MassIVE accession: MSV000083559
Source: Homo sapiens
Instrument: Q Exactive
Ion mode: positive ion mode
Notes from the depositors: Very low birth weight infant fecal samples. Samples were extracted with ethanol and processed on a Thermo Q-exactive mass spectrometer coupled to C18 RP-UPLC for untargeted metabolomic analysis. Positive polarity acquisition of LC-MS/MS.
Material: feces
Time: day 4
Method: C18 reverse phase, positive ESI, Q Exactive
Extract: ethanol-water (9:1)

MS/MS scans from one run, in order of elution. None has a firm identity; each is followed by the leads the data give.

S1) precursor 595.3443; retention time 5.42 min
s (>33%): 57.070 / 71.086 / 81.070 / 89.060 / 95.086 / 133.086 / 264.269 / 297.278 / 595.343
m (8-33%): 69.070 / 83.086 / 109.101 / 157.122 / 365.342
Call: By mass alone: 109.101 C8H13+, 95.086 C7H11+, 89.060 C4H9O2+, 83.086 C6H11+, 81.070 C6H9+, 71.086 C5H11+, 69.070 C5H9+, 57.070 C4H9+. Often a marker: 89.060 (polyethylene glycol unit); isomers are possible.

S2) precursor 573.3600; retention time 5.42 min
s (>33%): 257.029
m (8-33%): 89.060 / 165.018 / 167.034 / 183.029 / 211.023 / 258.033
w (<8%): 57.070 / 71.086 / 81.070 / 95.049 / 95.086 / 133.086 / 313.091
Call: By mass alone: 89.060 C4H9O2+, 81.070 C6H9+, 71.086 C5H11+, 57.070 C4H9+.

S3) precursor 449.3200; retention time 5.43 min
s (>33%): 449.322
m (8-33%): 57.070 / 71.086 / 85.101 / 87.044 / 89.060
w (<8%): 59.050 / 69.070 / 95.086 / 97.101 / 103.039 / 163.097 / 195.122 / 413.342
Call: Losses from the precursor: HCl to 413.342. By mass alone: 103.039 C4H7O3+, 97.101 C7H13+, 95.086 C7H11+, 89.060 C4H9O2+, 87.044 C4H7O2+, 85.101 C6H13+, 71.086 C5H11+, 69.070 C5H9+, 59.050 C3H7O+, 57.070 C4H9+. Often a marker: 89.060 (polyethylene glycol unit); isomers are possible.

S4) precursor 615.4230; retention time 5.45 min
s (>33%): 615.423 [precursor]
m (8-33%): 57.070 [C4H9+] / 69.070 [C5H9+] / 71.086 [C5H11+] / 81.070 [C6H9+] / 83.086 [C6H11+] / 87.044 [C4H7O2+] / 89.060 / 95.086 [C7H11+] / 97.101 [C7H13+]
w (<8%): 85.101 [C6H13+] / 109.101 [C8H13+] / 133.086 / 299.257 [C18H35O3+]
Call: Ion C35H60NaO7+, likely [M+Na]+ of C35H60O7; structure open. A better scan would help confirm this. Estimated probability 0.71.

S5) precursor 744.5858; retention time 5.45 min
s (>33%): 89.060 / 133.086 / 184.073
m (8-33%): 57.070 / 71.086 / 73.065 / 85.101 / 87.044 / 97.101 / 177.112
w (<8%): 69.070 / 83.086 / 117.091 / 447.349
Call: By mass alone: 97.101 C7H13+, 89.060 C4H9O2+, 87.044 C4H7O2+, 85.101 C6H13+, 83.086 C6H11+, 73.065 C4H9O+, 71.086 C5H11+, 69.070 C5H9+, 57.070 C4H9+. Often a marker: 89.060 (polyethylene glycol unit); isomers are possible.

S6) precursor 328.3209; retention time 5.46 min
s (>33%): 55.055 [C4H7+] / 57.070 [C4H9+] / 69.070 [C5H9+] / 71.086 [C5H11+] / 81.070 [C6H9+] / 83.086 [C6H11+] / 89.060 / 95.085 [C7H11+] / 97.101 [C7H13+] / 111.117 [C8H15+] / 121.101 [C9H13+] / 133.086 / 328.321 [precursor]
m (8-33%): 62.061 [C2H8NO+]
Call: Ion C20H42NO2+, likely [M+H]+ of C20H41NO2; structure open. Estimated probability 0.86.

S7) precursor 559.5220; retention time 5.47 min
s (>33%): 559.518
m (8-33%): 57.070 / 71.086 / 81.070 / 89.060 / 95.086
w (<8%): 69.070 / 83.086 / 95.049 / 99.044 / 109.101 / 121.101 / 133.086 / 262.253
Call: By mass alone: 121.101 C9H13+, 109.101 C8H13+, 95.086 C7H11+, 89.060 C4H9O2+, 83.086 C6H11+, 81.070 C6H9+, 71.086 C5H11+, 69.070 C5H9+, 57.070 C4H9+. Often a marker: 89.060 (polyethylene glycol unit); isomers are possible.

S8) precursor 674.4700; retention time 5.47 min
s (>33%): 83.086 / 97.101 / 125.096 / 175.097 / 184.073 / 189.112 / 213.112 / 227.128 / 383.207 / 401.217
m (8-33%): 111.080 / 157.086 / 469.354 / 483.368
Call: By mass alone: 97.101 C7H13+, 83.086 C6H11+.
